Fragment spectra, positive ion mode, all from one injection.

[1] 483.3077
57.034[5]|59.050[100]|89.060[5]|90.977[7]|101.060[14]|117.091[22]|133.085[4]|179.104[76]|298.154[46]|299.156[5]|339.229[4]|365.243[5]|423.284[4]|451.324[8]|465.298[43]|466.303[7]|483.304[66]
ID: Mass differences fit H2O to 465.298. Small ions: 117.091 C6H13O2+, 101.060 C5H9O2+. No confident formula. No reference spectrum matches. Observed at 3012 s.

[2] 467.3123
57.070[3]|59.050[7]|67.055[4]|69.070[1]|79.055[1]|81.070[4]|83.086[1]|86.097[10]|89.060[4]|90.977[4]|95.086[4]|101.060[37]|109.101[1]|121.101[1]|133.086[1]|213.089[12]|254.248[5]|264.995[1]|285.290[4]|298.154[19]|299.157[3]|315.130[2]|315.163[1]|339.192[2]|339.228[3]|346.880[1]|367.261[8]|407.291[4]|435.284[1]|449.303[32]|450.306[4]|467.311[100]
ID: Mass differences fit H2O to 449.303, C2H4O2 to 407.291. Small ions: 101.060 C5H9O2+, 95.086 C7H11+, 89.060 C4H9O2+, 86.097 C5H12N+, 81.070 C6H9+, 67.055 C5H7+, 57.070 C4H9+. Often a marker: 86.097 (leucine or isoleucine immonium); isomers are possible. Ranked ion formulas (unconfirmed): C25H43N2O6+ (score 0.20, explains 78%). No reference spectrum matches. Observed at 3015 s.

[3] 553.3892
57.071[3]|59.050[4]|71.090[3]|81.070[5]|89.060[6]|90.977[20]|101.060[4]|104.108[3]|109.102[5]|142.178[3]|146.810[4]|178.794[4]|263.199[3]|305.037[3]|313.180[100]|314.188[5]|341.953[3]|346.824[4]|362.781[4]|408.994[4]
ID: Small ions: 89.060 C4H9O2+, 81.070 C6H9+. Ranked ion formulas (unconfirmed): C35H53O5+ (score 0.43, explains 46%). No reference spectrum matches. Observed at 3015 s.

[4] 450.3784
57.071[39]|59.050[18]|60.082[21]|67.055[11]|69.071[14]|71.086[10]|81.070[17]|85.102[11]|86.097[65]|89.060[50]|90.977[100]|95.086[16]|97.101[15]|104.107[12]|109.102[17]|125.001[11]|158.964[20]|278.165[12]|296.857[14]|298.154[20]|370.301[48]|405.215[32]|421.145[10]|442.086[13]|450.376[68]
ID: Small ions: 109.102 C8H13+, 104.107 C5H14NO+, 97.101 C7H13+, 95.086 C7H11+, 89.060 C4H9O2+, 86.097 C5H12N+, 85.102 C6H13+, 81.070 C6H9+, 71.086 C5H11+, 69.071 C5H9+, 67.055 C5H7+, 59.050 C3H7O+. Often a marker: 89.060 (polyethylene glycol unit), 86.097 (leucine or isoleucine immonium); isomers are possible. No confident formula. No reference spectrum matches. Observed at 3018 s.

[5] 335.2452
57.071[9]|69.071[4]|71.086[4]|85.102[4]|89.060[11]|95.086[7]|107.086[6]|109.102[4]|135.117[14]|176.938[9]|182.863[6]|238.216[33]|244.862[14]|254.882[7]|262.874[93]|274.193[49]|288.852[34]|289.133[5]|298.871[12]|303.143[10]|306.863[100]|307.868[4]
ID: Small ions: 135.117 C10H15+, 107.086 C8H11+, 95.086 C7H11+, 89.060 C4H9O2+. No confident formula. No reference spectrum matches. Observed at 3025 s.

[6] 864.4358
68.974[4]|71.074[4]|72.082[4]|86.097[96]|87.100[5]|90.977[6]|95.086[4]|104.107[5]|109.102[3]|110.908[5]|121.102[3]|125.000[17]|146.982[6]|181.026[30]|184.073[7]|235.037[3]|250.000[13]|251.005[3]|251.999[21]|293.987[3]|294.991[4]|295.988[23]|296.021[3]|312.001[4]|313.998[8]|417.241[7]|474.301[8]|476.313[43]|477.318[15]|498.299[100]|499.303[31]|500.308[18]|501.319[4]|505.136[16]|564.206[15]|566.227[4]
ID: Small ions: 104.107 C5H14NO+, 86.097 C5H12N+. No confident formula. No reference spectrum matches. Observed at 3029 s.

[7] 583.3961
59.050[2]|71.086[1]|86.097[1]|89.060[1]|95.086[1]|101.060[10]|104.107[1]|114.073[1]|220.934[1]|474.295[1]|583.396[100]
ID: Small ions: 101.060 C5H9O2+, 95.086 C7H11+, 89.060 C4H9O2+, 86.097 C5H12N+, 59.050 C3H7O+. Ranked ion formulas (unconfirmed): C31H55N2O8+ (score 0.11, explains 80%). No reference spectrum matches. Observed at 3032 s.

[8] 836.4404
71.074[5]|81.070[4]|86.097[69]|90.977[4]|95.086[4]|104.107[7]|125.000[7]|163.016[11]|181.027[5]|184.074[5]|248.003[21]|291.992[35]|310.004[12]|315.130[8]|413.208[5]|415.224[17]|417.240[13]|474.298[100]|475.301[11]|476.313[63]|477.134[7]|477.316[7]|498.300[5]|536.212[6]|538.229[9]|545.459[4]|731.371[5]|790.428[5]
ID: Small ions: 104.107 C5H14NO+, 86.097 C5H12N+. No confident formula. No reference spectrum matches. Observed at 3032 s.

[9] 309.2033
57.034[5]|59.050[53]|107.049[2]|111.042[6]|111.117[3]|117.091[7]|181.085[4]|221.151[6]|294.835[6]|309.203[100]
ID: Tentatively 2,2,4-Trimethyl-1,3-pentadienol diisobutyrate, CC(C)C(=O)OCC(C)(C)C(OC(=O)C(C)C)C(C)C or a related isomer (C16H30O4, [M+Na]+). Observed at 3032 s.
Structure candidates for C16H30O4 [M+Na]+, most likely first: 2,2,4-Trimethyl-1,3-pentadienol diisobutyrate, CC(C)C(=O)OCC(C)(C)C(OC(=O)C(C)C)C(C)C: 0.30; other: 0.70
Peaks: 57.034: C3H5O+; 59.050: C3H7O+; 111.042: C4H8NaO2+; 111.117: C8H15+; 117.091: C6H13O2+; 221.151: C12H22NaO2+ (C4H8O2 lost); 309.203: C16H30NaO4+ precursor

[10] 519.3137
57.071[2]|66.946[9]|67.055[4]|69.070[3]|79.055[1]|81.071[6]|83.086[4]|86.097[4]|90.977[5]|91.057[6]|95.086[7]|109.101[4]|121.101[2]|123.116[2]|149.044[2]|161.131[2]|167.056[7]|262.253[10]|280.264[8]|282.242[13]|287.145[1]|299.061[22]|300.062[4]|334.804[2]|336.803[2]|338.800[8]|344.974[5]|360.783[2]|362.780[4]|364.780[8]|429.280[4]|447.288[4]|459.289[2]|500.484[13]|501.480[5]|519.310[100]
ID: Reads as siloxane background ion. This scan alone may not settle the call. Observed at 3033 s.

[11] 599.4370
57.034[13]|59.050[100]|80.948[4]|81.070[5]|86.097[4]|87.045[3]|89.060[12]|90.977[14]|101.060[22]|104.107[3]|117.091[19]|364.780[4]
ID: Tentatively CC(O)COC(C)COC(C)COC(C)COC(C)COCC(C)OCC(C)OCC(C)OCC(C)OCC(C)O or a related isomer (C30H62O11, [M+H]+). Class: Organooxygen compounds. Observed at 3033 s.
Structure candidates for C30H62O11 [M+H]+, most likely first: PPG (10), CC(O)COC(C)COC(C)COC(C)COC(C)COC(C)COC(C)COC(C)COC(C)COC(C)CO: 0.30; CC(O)COC(C)COC(C)COC(C)COC(C)COCC(C)OCC(C)OCC(C)OCC(C)OCC(C)O: 0.13; other: 0.57
Peaks: 57.034: C3H5O+; 59.050: C3H7O+; 81.070: C6H9+; 89.060: C4H9O2+; 101.060: C5H9O2+; 117.091: C6H13O2+

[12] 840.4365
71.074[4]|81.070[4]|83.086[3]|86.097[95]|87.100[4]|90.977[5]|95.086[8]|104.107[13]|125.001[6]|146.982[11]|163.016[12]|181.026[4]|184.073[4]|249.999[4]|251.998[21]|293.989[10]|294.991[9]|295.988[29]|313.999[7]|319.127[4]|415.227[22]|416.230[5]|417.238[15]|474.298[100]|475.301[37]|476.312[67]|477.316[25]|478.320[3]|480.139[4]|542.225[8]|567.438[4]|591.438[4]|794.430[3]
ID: Small ions: 104.107 C5H14NO+, 95.086 C7H11+, 86.097 C5H12N+. No confident formula. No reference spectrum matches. Observed at 3034 s.

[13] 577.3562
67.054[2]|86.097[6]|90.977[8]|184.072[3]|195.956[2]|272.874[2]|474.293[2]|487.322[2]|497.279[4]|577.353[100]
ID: Small ions: 86.097 C5H12N+, 67.054 C5H7+. No confident formula. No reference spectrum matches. Observed at 3034 s.

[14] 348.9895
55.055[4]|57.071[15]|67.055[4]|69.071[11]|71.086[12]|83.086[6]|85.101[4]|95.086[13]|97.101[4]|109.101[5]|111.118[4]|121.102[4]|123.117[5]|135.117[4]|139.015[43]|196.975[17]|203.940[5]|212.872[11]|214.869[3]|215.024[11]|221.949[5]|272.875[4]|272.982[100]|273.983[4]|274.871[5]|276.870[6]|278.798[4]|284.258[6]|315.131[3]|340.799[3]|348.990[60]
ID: Likely Tris(1-chloro-2-propyl)phosphate, CC(CCl)OP(=O)(OC(C)CCl)OC(C)CCl or a close isomer (C9H18Cl3O4P, [M+Na]+). Class: Organic phosphoric acids and derivatives. Observed at 3037 s.
Structure candidates for C9H18Cl3O4P [M+Na]+, most likely first: Tris(1-chloro-2-propyl)phosphate, CC(CCl)OP(=O)(OC(C)CCl)OC(C)CCl: 0.30; Tris(3-chloropropyl) phosphate, O=P(OCCCCl)(OCCCCl)OCCCCl: 0.05; bis(1-chloropropan-2-yl) 2-chloropropyl phosphate, CC(Cl)COP(=O)(OC(C)CCl)OC(C)CCl: 0.04; Tris(2-chloropropyl) phosphate, CC(Cl)COP(=O)(OCC(C)Cl)OCC(C)Cl: 0.03; other: 0.58
Peaks: 57.071: C4H9+; 69.071: C5H9+; 71.086: C5H11+; 83.086: C6H11+; 85.101: C6H13+; 95.086: C7H11+; 109.101: C8H13+; 123.117: C9H15+; 272.982: C6H13Cl2NaO4P+ (C3H5Cl lost); 348.990: C9H18Cl3NaO4P+ precursor

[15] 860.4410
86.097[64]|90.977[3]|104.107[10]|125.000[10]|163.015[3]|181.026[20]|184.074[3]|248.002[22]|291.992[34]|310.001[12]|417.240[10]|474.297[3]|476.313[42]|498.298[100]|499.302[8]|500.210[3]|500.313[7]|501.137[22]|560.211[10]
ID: Small ions: 104.107 C5H14NO+, 86.097 C5H12N+. No confident formula. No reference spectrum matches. Observed at 3038 s.

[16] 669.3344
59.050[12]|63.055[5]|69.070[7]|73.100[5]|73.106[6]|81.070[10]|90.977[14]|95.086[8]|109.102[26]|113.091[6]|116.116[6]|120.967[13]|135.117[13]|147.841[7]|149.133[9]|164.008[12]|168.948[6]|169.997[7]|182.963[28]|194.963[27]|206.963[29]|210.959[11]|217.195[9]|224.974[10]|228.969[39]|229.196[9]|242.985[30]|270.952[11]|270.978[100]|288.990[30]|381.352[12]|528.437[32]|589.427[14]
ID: Small ions: 149.133 C11H17+, 135.117 C10H15+, 109.102 C8H13+, 95.086 C7H11+, 81.070 C6H9+, 69.070 C5H9+. No confident formula. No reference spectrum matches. Observed at 3039 s.

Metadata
Organism: Bathymodiolus brooksi
MS platform: Q Exactive
Preparation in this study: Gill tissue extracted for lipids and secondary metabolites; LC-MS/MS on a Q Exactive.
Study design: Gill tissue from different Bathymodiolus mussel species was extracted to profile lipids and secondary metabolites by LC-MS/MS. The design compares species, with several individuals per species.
Material: gill tissue
Study: Bathymodiolus comp
